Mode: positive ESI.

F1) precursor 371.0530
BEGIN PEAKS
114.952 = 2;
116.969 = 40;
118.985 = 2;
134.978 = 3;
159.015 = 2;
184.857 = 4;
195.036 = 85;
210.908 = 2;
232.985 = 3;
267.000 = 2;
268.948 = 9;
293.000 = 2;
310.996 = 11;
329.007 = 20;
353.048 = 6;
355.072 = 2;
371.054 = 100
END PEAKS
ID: Likely metal adduct ion. (p = 0.78). It comes off at 2.9 min.

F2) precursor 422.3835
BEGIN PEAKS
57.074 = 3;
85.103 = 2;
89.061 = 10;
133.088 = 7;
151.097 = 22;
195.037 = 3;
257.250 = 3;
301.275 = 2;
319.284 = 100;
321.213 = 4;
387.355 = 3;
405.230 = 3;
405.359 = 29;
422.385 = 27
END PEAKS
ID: Tentative composition C23H52NO5+. This spectrum alone may not be enough to confirm it. (p = 0.54). It comes off at 2.9 min.
Structure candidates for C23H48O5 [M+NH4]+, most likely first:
2-[2-[2-(2-pentadecoxyethoxy)ethoxy]ethoxy]ethanol, CCCCCCCCCCCCCCCOCCOCCOCCOCCO 0.22
not listed 0.78
Annotated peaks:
151.097: C6H15O4+
319.284: C18H39O4+
405.359: C23H49O5+ (NH3 lost)
422.385: C23H52NO5+ (precursor)

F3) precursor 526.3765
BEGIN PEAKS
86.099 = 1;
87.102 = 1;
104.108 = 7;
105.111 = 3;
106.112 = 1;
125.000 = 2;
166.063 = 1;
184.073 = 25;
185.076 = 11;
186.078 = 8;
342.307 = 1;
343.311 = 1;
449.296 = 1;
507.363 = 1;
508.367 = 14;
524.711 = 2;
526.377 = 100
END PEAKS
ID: Tentative composition C26H55NO7P+. What was isolated is the M+2 isotope of that ion. It comes off at 2.4 min.

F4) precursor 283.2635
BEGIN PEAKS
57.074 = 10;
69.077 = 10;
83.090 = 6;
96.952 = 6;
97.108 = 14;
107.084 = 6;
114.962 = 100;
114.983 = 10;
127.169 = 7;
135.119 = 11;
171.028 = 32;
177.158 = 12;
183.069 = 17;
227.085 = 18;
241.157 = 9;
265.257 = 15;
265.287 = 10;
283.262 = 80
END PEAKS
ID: The ion is C18H35O2+. A better scan would help confirm this. Some main peaks are unassigned, so the spectrum may be mixed. It comes off at 3.1 min.

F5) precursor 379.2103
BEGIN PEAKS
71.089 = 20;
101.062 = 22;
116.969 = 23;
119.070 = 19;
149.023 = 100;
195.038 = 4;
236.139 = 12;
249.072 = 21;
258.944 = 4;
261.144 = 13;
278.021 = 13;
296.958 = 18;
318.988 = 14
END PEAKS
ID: Tentative composition C21H31O6+. It comes off at 3.0 min.

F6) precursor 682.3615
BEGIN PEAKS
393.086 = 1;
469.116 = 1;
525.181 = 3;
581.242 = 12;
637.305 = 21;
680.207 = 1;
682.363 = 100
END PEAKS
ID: Neutral losses: C2H7N to 637.305. Tentative formulas, best first: C31H56NO15+, score 0.19. It comes off at 2.7 min.

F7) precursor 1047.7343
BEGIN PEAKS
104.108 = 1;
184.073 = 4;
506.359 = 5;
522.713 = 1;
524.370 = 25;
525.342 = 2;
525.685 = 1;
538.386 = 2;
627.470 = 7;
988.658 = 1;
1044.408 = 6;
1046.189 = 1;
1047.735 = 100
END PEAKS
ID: The ion is C52H109N2O14P2+. It comes off at 2.4 min.

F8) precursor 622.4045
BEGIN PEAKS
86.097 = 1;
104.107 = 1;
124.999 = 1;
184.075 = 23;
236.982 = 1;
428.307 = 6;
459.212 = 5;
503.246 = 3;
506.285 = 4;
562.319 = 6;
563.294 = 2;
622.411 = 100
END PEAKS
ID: Ion C31H61NO9P+, likely [M+H]+ of C31H60NO9P; structure open. (p = 0.73). It comes off at 3.0 min.
Annotated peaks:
86.097: C5H12N+
104.107: C5H14NO+
184.075: C12H10NO+
506.285: C24H45NO8P+
622.411: C31H61NO9P+ (precursor)

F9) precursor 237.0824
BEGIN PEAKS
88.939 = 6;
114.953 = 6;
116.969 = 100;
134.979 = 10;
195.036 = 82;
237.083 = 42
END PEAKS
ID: Reads as calcium adduct ion (CaC8H21O3S+). (p = 0.93). It comes off at 2.9 min.

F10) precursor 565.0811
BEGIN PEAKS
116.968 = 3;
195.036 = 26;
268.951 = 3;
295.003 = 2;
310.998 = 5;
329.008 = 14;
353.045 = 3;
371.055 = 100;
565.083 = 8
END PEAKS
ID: Tentative formulas, best first: C27H22N2O8PS+, score 0.08. It comes off at 2.9 min.

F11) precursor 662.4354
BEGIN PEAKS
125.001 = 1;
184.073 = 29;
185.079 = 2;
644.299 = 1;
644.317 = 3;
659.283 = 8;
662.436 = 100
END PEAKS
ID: Tentative composition C34H65NO9P+. (p = 0.68). It comes off at 2.7 min.
Annotated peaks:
184.073: C5H15NO4P+
662.436: C34H65NO9P+ (precursor)

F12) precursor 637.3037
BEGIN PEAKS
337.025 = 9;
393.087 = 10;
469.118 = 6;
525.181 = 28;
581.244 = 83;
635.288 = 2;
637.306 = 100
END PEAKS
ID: Tentative composition C33H51O8P2+. This ion alone may not settle the call. (p = 0.76). It comes off at 2.6 min.
Annotated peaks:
393.087: C15H23O8P2+
469.118: C21H27O8P2+
525.181: C25H35O8P2+
581.244: C29H43O8P2+ (C4H8 lost)
637.306: C33H51O8P2+ (precursor)

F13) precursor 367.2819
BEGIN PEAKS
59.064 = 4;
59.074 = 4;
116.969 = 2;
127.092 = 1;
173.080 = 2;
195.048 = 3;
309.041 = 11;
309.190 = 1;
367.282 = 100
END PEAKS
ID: Tentative composition C20H40NaO4+. This ion alone may not settle the call. It comes off at 3.1 min.

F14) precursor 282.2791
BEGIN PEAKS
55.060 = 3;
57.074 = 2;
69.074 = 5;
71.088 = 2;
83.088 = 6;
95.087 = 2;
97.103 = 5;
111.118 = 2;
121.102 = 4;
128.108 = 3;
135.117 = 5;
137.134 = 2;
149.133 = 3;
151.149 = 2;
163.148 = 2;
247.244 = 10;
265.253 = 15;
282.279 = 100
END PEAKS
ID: Ion C18H36NO+, likely [M+H]+ of C18H35NO; structure open. It comes off at 2.7 min.

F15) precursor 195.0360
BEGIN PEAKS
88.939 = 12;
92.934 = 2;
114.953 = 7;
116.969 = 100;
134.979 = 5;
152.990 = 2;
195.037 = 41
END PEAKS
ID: Likely inorganic or metal-containing ion. (p = 0.80). It comes off at 3.2 min.

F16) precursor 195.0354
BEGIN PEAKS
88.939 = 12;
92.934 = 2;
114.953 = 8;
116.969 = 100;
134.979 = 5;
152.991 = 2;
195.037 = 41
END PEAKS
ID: Likely inorganic or metal-containing ion. (p = 0.80). It comes off at 2.6 min.

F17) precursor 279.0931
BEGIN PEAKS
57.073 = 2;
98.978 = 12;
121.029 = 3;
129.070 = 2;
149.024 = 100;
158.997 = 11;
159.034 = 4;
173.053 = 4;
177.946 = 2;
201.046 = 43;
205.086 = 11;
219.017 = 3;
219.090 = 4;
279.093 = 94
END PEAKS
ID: The ion is C18H16OP+. It comes off at 3.1 min.

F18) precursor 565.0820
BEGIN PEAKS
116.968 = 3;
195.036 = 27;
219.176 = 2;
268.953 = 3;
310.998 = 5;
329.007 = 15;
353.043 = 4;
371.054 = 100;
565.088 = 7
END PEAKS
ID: Tentative formulas, best first: C16H27N2O16P2+, score 0.09. It comes off at 2.6 min.

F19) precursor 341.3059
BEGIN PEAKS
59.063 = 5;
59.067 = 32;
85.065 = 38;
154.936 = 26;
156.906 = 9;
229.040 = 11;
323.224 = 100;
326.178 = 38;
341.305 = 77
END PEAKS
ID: Tentative composition C21H41O3+. A better scan would help confirm this. It comes off at 3.1 min.

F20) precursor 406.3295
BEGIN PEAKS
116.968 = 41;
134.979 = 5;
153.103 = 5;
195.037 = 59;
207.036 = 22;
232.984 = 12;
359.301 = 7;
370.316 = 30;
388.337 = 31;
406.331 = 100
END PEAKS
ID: Tentative composition C25H44NO3+. A better scan would help confirm this. It comes off at 3.0 min.

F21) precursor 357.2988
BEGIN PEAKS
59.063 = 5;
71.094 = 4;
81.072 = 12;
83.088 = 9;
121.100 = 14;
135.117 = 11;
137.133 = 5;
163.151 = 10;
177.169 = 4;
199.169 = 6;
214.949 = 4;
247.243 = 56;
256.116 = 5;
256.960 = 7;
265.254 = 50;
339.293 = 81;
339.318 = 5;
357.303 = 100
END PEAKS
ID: Low-mass fragments fit 137.133 C10H17+, 135.117 C10H15+. It comes off at 2.9 min.

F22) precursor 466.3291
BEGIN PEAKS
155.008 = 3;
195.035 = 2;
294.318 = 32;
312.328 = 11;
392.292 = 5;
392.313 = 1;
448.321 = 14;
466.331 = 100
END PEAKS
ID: The ion is C23H49NO6P+. It comes off at 2.9 min.

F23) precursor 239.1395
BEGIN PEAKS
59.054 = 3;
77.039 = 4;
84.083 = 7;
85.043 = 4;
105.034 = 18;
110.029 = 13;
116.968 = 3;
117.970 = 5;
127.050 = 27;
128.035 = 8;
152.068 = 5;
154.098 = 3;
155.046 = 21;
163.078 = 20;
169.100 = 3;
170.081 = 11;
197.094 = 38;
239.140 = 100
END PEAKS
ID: Tentative composition C12H19N2O3+. A better scan would help confirm this. It comes off at 3.0 min.

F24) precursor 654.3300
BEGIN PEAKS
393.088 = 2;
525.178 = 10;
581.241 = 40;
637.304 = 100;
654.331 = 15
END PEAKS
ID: [M+NH4]+ of C33H50O8P2; best candidate, uncertain: CC(C)(C)c1ccc(OP2(=O)OCC3(CO2)COP(=O)(Oc2ccc(C(C)(C)C)cc2C(C)(C)C)OC3)c(C(C)(C)C)c1. (p = 0.63). It comes off at 2.8 min.
Structure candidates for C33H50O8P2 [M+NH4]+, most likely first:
CC(C)(C)c1ccc(OP2(=O)OCC3(CO2)COP(=O)(Oc2ccc(C(C)(C)C)cc2C(C)(C)C)OC3)c(C(C)(C)C)c1 0.63
not listed 0.37
Annotated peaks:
525.178: C25H35O8P2+
581.241: C29H43O8P2+ (C4H11N lost)
637.304: C33H51O8P2+ (NH3 lost)
654.331: C33H54NO8P2+ (precursor)

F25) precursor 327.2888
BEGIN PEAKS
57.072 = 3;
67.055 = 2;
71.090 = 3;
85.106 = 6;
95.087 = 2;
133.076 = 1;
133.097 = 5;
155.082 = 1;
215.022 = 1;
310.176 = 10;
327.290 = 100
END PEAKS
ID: Tentative composition C20H39O3+. This ion alone may not settle the call. It comes off at 3.1 min.

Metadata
Source given for the study: Homo sapiens/Rattus norvegicus
Method: QTOF positive mode
Title: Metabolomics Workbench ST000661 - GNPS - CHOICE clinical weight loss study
Tags: Metabolomics Workbench, ST000661, MS analysis
